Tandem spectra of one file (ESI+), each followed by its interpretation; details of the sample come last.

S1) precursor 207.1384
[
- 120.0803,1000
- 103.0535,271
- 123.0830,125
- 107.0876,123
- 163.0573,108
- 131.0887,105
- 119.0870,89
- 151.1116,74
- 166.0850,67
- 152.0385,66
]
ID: Low-mass fragments fit 151.1116 C10H15O+, 103.0535 C8H7+. No formula scored well. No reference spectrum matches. Retention time: 2.8 min.

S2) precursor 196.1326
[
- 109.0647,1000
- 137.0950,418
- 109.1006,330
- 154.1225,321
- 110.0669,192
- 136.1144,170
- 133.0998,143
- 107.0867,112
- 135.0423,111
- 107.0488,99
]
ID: Ion formula C11H18NO2+; adduct and structure open. This scan alone may not settle the call. Retention time: 3.0 min.
Assigned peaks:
- 107.0488 C7H7O+ loss of C4H11NO
- 109.0647 C7H9O+ loss of C4H9NO
- 109.1006 C8H13+ loss of C3H5NO2
- 137.0950 C9H13O+ loss of C2H5NO
- 154.1225 C9H16NO+ loss of C2H2O

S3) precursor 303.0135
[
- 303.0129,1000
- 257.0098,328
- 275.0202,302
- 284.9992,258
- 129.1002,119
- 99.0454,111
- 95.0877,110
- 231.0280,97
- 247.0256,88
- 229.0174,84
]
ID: No formula scored well. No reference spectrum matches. Retention time: 3.1 min.

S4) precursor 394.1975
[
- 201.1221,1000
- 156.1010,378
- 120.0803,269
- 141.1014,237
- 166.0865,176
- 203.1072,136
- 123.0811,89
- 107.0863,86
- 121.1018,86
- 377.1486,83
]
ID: Likely formula C19H27N3O6 ([M+H]+, ion C19H28N3O6+). Retention time: 3.1 min.
Assigned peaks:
- 107.0863 C8H11+
- 120.0803 C8H10N+
- 121.1018 C9H13+
- 123.0811 C8H11O+
- 141.1014 C7H13N2O+
- 156.1010 C8H14NO2+
- 166.0865 C9H12NO2+
- 203.1072 C13H15O2+
Candidates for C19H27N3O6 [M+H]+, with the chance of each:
- 7% Glu-Val-Phe, CC(C)C(NC(=O)C(N)CCC(=O)O)C(=O)NC(Cc1ccccc1)C(=O)O
- 5% Asp-Ile-Phe, CCC(C)C(NC(=O)C(N)CC(=O)O)C(=O)NC(Cc1ccccc1)C(=O)O
- 5% Asp-Leu-Phe, CC(C)CC(NC(=O)C(N)CC(=O)O)C(=O)NC(Cc1ccccc1)C(=O)O
- 83% something else

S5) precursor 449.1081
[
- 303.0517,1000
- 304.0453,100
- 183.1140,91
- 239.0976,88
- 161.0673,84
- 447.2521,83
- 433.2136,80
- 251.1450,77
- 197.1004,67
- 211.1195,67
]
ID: Ion formula C21H21O11+; adduct and structure open. Retention time: 3.4 min.

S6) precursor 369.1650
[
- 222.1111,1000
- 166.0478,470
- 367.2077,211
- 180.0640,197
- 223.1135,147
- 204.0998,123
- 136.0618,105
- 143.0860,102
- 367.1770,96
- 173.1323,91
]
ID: Low-mass fragments fit 143.0860 C11H11+. No formula scored well. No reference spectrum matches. Retention time: 3.4 min.

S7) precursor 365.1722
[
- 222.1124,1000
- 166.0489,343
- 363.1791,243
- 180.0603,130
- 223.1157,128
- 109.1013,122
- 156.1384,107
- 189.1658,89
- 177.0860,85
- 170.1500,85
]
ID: Ion formula probably C18H25N2O6+. This scan alone may not settle the call. Retention time: 3.7 min.
Assigned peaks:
- 109.1013 C8H13+
- 156.1384 C9H18NO+
- 166.0489 C8H8NO3+
- 177.0860 C6H13N2O4+
- 222.1124 C12H16NO3+

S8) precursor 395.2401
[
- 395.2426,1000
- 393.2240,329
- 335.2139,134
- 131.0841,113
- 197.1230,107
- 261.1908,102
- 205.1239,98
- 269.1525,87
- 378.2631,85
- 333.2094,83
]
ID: No formula scored well. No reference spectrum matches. Retention time: 3.9 min.

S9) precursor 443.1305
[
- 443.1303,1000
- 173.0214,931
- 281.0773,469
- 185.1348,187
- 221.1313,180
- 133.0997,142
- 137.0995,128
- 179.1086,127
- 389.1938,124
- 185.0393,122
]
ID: Ion formula probably C21H24NaO9+. Retention time: 3.9 min.
Assigned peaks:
- 173.0214 C8H6NaO3+
- 221.1313 C17H17+
- 281.0773 C15H14NaO4+
- 443.1303 precursor

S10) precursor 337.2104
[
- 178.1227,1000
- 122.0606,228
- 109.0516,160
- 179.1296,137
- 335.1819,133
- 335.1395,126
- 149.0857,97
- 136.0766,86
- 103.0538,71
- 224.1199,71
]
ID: Ion formula probably C18H29N2O4+. Retention time: 4.0 min.
Assigned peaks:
- 103.0538 C8H7+
- 109.0516 C6H7NO+•
- 122.0606 C7H8NO+
- 178.1227 C11H16NO+
- 179.1296 C11H17NO+•

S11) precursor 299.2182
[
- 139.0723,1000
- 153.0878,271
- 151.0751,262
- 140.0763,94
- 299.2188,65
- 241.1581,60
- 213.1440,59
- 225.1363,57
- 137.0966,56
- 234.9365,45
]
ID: Likely formula C13H26N6O2 ([M+H]+, ion C13H27N6O2+). This scan alone may not settle the call. Retention time: 4.2 min.
Assigned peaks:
- 137.0966 C9H13O+
- 151.0751 C9H11O2+
- 299.2188 precursor
Candidates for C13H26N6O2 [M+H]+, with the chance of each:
- 38% 2-N,4-N-bis(butoxymethyl)-1,3,5-triazine-2,4,6-triamine, CCCCOCNc1nc(N)nc(NCOCCCC)n1
- 20% 2-N,2-N-bis(butoxymethyl)-1,3,5-triazine-2,4,6-triamine, CCCCOCN(COCCCC)c1nc(N)nc(N)n1
- 42% something else

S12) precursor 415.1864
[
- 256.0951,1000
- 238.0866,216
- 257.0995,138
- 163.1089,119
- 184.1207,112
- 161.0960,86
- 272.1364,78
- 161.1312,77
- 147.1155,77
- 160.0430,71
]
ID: Ion formula probably C22H27N2O6+. Retention time: 4.3 min.
Assigned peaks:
- 161.0960 C11H13O+
- 238.0866 C15H12NO2+
- 256.0951 C12H16O6+•

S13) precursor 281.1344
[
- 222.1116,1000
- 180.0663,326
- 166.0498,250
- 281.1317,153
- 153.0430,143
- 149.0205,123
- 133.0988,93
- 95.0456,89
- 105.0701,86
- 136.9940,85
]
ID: Low-mass fragments fit 105.0701 C8H9+. No formula scored well. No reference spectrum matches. Retention time: 4.3 min.

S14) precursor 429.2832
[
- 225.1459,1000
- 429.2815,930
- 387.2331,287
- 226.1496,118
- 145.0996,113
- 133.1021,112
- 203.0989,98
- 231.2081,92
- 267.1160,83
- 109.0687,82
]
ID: No formula scored well. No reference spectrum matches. Retention time: 5.2 min.

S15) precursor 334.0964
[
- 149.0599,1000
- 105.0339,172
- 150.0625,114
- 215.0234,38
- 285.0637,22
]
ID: No formula scored well. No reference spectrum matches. Retention time: 5.6 min.

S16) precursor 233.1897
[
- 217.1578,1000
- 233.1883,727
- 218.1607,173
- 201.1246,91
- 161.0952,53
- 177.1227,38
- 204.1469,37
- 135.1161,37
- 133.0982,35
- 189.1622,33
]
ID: Ion formula C16H25O+; adduct and structure open. This scan alone may not settle the call. Retention time: 5.6 min.
Assigned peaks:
- 161.0952 C11H13O+ loss of C5H12
- 217.1578 C15H21O+ loss of CH4
- 233.1883 precursor

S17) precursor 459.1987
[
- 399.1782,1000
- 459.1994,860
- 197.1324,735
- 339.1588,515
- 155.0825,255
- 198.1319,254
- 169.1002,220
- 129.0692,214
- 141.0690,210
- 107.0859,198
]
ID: Ion formula probably C23H32NaO8+. Retention time: 5.7 min.
Assigned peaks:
- 107.0859 C8H11+
- 129.0692 C10H9+
- 141.0690 C11H9+
- 169.1002 C13H13+
- 197.1324 C15H17+
- 339.1588 C21H23O4+
- 399.1782 C21H28NaO6+ loss of C2H4O2
- 459.1994 precursor

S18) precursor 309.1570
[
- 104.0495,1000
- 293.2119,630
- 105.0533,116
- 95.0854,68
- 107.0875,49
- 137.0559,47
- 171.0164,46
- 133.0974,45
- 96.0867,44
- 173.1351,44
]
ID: Likely formula C17H22N2O2 ([M+Na]+, ion C17H22N2NaO2+). This ion alone may not settle the call. Retention time: 5.8 min.
Assigned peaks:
- 95.0854 C7H11+
- 104.0495 C7H6N+
- 133.0974 C5H13N2O2+
- 171.0164 C7H4N2NaO2+

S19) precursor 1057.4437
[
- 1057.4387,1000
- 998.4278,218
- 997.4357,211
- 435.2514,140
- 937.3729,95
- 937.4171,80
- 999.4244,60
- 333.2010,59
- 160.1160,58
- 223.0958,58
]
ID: Ion formula probably C48H74NaO24+. This scan alone may not settle the call. Retention time: 5.9 min.

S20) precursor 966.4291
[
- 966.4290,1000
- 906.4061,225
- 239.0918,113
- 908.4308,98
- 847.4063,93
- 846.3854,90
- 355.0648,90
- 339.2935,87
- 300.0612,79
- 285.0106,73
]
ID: Mass differences fit C2H4O2 to 906.4061. No formula scored well. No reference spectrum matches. Retention time: 6.0 min.

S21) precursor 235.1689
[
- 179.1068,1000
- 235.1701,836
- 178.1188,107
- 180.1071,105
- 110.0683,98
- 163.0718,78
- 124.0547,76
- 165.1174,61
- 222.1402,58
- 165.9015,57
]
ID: [M+H]+ of C15H22O2, probably 3,5-Ditert-butyl-4-hydroxybenzaldehyde, CC(C)(C)c1cc(C=O)cc(C(C)(C)C)c1O. This scan alone may not settle the call. Retention time: 6.0 min.
Assigned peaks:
- 179.1068 C11H15O2+ (*c1cc(C=O)cc(C(C)(C)C)c1O)
- 235.1701 precursor
Candidates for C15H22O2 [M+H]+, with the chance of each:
- 85% 3,5-Ditert-butyl-4-hydroxybenzaldehyde, CC(C)(C)c1cc(C=O)cc(C(C)(C)C)c1O
- 4% 3,5-Di-tert-butylsalicylaldehyde, CC(C)(C)c1cc(C=O)c(O)c(C(C)(C)C)c1
- 11% something else

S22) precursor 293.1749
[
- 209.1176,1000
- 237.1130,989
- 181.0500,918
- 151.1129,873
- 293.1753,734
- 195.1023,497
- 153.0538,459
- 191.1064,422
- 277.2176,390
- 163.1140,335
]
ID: Likely formula C17H24O4 ([M+H]+, ion C17H25O4+). Retention time: 6.2 min.
Assigned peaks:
- 153.0538 C8H9O3+
- 181.0500 C9H9O4+
- 191.1064 C12H15O2+
- 195.1023 C11H15O3+ loss of C6H10O
- 209.1176 C12H17O3+ loss of C5H8O
- 237.1130 C13H17O4+ loss of C4H8
- 293.1753 precursor

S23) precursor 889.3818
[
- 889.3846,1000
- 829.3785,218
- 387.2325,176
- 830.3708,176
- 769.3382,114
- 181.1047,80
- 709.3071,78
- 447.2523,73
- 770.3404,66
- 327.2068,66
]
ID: Ion formula probably C43H62NaO18+. Retention time: 6.3 min.
Assigned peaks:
- 387.2325 C27H31O2+
- 769.3382 C39H54NaO14+
- 889.3846 precursor

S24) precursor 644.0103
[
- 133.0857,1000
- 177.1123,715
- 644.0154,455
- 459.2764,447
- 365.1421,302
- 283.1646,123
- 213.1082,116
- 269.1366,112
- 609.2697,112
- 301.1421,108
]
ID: No formula scored well. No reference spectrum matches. Retention time: 6.4 min.

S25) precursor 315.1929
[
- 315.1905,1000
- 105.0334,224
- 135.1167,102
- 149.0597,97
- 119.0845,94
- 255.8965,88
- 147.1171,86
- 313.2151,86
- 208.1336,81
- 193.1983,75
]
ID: Low-mass fragments fit 147.1171 C11H15+, 135.1167 C10H15+. No formula scored well. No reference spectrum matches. Retention time: 6.6 min.

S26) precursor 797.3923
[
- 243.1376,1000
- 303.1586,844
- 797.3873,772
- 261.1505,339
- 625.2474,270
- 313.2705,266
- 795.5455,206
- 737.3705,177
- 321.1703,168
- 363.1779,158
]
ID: Mass differences fit C2H4O2 to 737.3705. No formula scored well. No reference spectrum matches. Retention time: 6.8 min.

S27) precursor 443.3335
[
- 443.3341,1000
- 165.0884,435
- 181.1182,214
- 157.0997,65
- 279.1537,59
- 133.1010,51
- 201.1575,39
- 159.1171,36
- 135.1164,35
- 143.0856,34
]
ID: Low-mass fragments fit 159.1171 C12H15+, 143.0856 C11H11+, 135.1164 C10H15+, 133.1010 C10H13+. No formula scored well. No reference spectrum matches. Retention time: 6.8 min.

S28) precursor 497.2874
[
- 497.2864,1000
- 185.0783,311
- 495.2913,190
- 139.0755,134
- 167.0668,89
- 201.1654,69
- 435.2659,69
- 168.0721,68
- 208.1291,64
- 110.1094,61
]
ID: Ion formula probably C28H42NaO6+. This scan alone may not settle the call. Retention time: 7.3 min.

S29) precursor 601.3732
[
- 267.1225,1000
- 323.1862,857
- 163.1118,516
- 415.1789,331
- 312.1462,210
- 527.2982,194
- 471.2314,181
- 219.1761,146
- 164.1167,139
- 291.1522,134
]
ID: Low-mass fragments fit 163.1118 C11H15O+. No formula scored well. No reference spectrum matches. Retention time: 7.5 min.

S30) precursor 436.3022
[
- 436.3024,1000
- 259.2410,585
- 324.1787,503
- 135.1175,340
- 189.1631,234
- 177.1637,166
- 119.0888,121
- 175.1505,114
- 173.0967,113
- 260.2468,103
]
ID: Ion formula probably C23H43NNaO5+. This ion alone may not settle the call. Retention time: 7.5 min.
Assigned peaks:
- 135.1175 C10H15+
- 173.0967 C12H13O+
- 177.1637 C13H21+
- 189.1631 C14H21+
- 259.2410 C19H31+
- 324.1787 C15H27NNaO5+
- 436.3024 precursor

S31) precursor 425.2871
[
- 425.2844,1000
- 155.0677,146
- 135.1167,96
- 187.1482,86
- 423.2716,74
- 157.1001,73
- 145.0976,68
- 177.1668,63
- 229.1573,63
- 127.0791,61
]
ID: Low-mass fragments fit 135.1167 C10H15+. No formula scored well. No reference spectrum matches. Retention time: 7.5 min.

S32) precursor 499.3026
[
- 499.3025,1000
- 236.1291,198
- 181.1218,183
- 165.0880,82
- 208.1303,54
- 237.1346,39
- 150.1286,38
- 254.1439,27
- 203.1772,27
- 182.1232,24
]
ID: Ion formula probably C28H44NaO6+. This scan alone may not settle the call. Retention time: 7.5 min.

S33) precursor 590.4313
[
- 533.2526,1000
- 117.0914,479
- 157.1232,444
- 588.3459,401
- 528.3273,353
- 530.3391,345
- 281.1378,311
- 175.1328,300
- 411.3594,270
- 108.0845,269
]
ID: Low-mass fragments fit 117.0914 C6H13O2+. No formula scored well. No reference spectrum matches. Retention time: 7.7 min.

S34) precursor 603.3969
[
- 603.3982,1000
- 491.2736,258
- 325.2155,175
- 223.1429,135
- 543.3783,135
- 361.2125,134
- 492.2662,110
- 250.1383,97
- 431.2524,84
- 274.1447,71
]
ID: Likely formula C32H56N2O7 ([M+Na]+, ion C32H56N2NaO7+). This scan alone may not settle the call. Retention time: 7.8 min.
Assigned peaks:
- 223.1429 C12H19N2O2+
- 274.1447 C16H20NO3+
- 325.2155 C22H29O2+
- 361.2125 C20H29N2O4+
- 431.2524 C22H36N2NaO5+
- 491.2736 C24H40N2NaO7+
- 603.3982 precursor

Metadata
Organism: Atta texana
Mass spectrometer: maXis
Setting: fungus garden layer A
Material: fungus garden
Method: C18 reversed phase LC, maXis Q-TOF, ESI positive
Extract: dichloromethane-methanol (2:1)
Data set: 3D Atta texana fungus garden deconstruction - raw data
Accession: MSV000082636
